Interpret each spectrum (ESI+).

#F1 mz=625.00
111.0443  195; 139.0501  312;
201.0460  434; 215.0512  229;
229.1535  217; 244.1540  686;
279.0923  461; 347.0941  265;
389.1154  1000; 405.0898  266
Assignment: Reads as inorganic or metal-containing ion. This scan alone may not settle the call. (p = 0.78). tR 0.8 min.

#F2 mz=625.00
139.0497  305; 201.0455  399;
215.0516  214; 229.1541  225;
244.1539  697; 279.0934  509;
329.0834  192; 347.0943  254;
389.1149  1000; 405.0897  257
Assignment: Reads as inorganic or metal-containing ion. This scan alone may not settle the call. (p = 0.78). tR 0.8 min.

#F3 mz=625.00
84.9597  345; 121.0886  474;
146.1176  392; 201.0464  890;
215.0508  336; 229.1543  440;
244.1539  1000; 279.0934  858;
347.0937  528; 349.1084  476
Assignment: Reads as inorganic or metal-containing ion. This scan alone may not settle the call. (p = 0.78). tR 0.8 min.

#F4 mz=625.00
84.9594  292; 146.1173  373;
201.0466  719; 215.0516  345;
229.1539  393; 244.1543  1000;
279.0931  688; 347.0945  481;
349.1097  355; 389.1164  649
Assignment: Reads as inorganic or metal-containing ion. This scan alone may not settle the call. (p = 0.78). tR 0.8 min.

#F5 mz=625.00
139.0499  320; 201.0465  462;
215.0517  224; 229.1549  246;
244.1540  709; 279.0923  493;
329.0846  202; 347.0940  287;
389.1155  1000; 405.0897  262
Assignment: Reads as inorganic or metal-containing ion. This scan alone may not settle the call. (p = 0.78). tR 0.8 min.

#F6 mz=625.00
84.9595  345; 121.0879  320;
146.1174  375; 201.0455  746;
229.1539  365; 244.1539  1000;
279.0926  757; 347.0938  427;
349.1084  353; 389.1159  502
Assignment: Reads as inorganic or metal-containing ion. This scan alone may not settle the call. (p = 0.78). tR 0.8 min.

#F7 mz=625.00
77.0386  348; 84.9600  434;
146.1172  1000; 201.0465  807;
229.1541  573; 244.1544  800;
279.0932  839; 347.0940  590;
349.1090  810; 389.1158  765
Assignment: Reads as inorganic or metal-containing ion. This scan alone may not settle the call. (p = 0.78). tR 0.9 min.

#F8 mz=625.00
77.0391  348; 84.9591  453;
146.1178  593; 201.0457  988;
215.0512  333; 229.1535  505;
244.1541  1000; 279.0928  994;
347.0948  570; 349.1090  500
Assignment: Reads as inorganic or metal-containing ion. This scan alone may not settle the call. (p = 0.78). tR 0.9 min.

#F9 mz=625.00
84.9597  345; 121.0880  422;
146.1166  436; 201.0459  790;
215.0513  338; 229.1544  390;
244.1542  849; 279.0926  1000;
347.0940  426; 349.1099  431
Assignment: Reads as inorganic or metal-containing ion. This scan alone may not settle the call. (p = 0.78). tR 0.9 min.

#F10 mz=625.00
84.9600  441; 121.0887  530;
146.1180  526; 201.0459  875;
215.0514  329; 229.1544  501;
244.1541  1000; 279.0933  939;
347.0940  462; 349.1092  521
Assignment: Reads as inorganic or metal-containing ion. This scan alone may not settle the call. (p = 0.78). tR 0.9 min.

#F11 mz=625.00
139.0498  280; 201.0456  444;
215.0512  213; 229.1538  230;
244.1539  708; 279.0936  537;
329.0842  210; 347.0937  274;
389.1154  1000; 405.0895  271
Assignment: Reads as inorganic or metal-containing ion. This scan alone may not settle the call. (p = 0.78). tR 0.8 min.

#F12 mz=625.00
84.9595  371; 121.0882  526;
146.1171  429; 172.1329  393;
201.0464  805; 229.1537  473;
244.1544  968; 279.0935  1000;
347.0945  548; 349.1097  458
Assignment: Reads as inorganic or metal-containing ion. This scan alone may not settle the call. (p = 0.78). tR 0.9 min.

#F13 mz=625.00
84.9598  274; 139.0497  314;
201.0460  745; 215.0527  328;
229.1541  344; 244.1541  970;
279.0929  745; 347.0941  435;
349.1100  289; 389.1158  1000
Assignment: Reads as inorganic or metal-containing ion. This scan alone may not settle the call. (p = 0.78). tR 0.8 min.

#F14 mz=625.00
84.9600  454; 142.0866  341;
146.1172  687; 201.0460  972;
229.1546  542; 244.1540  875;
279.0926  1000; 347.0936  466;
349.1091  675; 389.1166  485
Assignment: Reads as inorganic or metal-containing ion. This scan alone may not settle the call. (p = 0.78). tR 0.9 min.

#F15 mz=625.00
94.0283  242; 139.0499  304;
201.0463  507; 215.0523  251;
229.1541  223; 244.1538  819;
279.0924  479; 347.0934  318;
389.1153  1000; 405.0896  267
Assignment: Reads as inorganic or metal-containing ion. This scan alone may not settle the call. (p = 0.78). tR 0.8 min.

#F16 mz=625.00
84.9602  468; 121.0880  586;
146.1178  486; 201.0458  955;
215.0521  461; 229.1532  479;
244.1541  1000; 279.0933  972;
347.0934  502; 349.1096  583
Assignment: Reads as inorganic or metal-containing ion. This scan alone may not settle the call. (p = 0.78). tR 0.8 min.

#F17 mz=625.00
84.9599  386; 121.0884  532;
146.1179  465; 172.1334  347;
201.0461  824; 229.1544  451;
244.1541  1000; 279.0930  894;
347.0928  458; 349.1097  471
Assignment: Reads as inorganic or metal-containing ion. This scan alone may not settle the call. (p = 0.78). tR 0.9 min.

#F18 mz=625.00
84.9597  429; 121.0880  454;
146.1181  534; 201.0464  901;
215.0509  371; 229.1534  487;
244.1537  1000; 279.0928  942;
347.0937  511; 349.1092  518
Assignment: Reads as inorganic or metal-containing ion. This scan alone may not settle the call. (p = 0.78). tR 0.9 min.

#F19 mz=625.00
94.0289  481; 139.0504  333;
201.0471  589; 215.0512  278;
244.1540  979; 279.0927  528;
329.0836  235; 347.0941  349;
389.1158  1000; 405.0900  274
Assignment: Reads as inorganic or metal-containing ion. This scan alone may not settle the call. (p = 0.78). tR 0.8 min.

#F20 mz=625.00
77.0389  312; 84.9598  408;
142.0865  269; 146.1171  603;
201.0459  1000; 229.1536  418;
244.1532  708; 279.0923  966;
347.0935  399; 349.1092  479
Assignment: Reads as inorganic or metal-containing ion. This scan alone may not settle the call. (p = 0.78). tR 0.9 min.

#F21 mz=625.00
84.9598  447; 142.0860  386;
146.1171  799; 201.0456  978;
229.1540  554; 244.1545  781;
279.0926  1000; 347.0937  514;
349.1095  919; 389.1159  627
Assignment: Reads as inorganic or metal-containing ion. This scan alone may not settle the call. (p = 0.78). tR 0.9 min.

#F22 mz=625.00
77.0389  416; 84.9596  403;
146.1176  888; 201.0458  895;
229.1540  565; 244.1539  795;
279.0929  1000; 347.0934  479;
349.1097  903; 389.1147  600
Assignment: Reads as inorganic or metal-containing ion. This scan alone may not settle the call. (p = 0.78). tR 0.9 min.

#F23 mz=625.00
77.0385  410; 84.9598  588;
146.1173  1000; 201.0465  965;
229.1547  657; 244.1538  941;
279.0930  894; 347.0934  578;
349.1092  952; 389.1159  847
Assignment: Reads as inorganic or metal-containing ion. This scan alone may not settle the call. (p = 0.78). tR 0.9 min.

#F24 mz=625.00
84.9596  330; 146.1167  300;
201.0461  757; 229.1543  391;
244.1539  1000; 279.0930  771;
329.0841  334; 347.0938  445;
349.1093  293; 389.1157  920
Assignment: Reads as inorganic or metal-containing ion. This scan alone may not settle the call. (p = 0.78). tR 0.8 min.

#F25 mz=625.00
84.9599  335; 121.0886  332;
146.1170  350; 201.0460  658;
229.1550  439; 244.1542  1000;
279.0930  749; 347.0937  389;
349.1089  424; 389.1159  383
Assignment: Reads as inorganic or metal-containing ion. This scan alone may not settle the call. (p = 0.78). tR 0.8 min.

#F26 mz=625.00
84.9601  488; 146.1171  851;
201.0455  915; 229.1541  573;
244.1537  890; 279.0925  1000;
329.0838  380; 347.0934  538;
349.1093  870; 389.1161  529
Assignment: Reads as inorganic or metal-containing ion. This scan alone may not settle the call. (p = 0.78). tR 0.9 min.

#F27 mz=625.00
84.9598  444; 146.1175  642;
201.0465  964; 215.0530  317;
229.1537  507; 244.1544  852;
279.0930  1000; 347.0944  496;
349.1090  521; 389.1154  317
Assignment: Reads as inorganic or metal-containing ion. This scan alone may not settle the call. (p = 0.78). tR 0.9 min.

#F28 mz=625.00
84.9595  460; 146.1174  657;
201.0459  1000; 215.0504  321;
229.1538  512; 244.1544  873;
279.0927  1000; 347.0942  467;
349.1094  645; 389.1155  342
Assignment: Reads as inorganic or metal-containing ion. This scan alone may not settle the call. (p = 0.78). tR 0.9 min.

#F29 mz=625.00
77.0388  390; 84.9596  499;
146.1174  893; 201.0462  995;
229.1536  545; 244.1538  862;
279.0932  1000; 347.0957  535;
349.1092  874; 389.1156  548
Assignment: Reads as inorganic or metal-containing ion. This scan alone may not settle the call. (p = 0.78). tR 0.9 min.

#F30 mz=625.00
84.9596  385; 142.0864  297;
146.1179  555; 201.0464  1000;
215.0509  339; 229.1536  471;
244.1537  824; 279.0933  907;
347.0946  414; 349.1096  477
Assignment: Reads as inorganic or metal-containing ion. This scan alone may not settle the call. (p = 0.78). tR 0.9 min.

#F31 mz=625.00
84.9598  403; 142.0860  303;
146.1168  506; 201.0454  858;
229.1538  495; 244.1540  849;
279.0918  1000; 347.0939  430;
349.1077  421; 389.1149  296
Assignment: Reads as inorganic or metal-containing ion. This scan alone may not settle the call. (p = 0.78). tR 0.9 min.

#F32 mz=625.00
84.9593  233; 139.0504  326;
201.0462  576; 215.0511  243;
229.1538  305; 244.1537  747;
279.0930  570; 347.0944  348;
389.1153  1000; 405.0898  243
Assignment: Reads as inorganic or metal-containing ion. This scan alone may not settle the call. (p = 0.78). tR 0.8 min.

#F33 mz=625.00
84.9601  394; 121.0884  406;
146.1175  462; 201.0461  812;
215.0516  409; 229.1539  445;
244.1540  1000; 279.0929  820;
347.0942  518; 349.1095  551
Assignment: Reads as inorganic or metal-containing ion. This scan alone may not settle the call. (p = 0.78). tR 0.8 min.

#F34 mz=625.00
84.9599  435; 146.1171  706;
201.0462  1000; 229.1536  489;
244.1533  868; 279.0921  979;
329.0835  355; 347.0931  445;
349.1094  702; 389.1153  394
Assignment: Reads as inorganic or metal-containing ion. This scan alone may not settle the call. (p = 0.78). tR 0.9 min.

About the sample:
Source given for the study: cover crops
Study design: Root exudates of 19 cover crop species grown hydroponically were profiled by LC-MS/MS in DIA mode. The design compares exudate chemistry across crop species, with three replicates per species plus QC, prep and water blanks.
Setting: hydroponic
Material: root exudate
Method: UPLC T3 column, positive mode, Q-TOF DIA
Data set: CoverCrop RootExudates LCMS/MS DIA
MassIVE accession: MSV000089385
